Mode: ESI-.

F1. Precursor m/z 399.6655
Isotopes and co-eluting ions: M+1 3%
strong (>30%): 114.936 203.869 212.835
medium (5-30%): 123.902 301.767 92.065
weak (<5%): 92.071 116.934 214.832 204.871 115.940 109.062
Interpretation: Reads as inorganic or metal-containing ion. Retention time: 516 s. CE 77.

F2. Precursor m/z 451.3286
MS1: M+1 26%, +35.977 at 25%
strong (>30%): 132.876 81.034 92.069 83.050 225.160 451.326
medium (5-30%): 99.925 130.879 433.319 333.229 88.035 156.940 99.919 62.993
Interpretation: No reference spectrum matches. Formula: undetermined. Retention time: 517 s. CE 77.

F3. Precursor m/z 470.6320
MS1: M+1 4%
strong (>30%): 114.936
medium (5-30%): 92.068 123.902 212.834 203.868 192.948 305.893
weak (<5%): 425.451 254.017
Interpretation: Reads as inorganic or metal-containing ion. Retention time: 517 s. CE 77.

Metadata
MS platform: Thermo Q Exactive Orbitrap
Study design: Ovarian cancer cell lines OVCAR-5 and CaOV3 and their carboplatin-resistant derivatives were compared by untargeted metabolomics to find features of chemoresistance. Media-only controls, extraction blanks and pooled QCs were also run.
Sample metadata: method: MS/MS negative mode; run type: pooled QC; material: Cultured cells; chromatography: HILIC; SeQuant ZIC-pHILIC (150 x 4.2 mm, 5 um)
Dataset: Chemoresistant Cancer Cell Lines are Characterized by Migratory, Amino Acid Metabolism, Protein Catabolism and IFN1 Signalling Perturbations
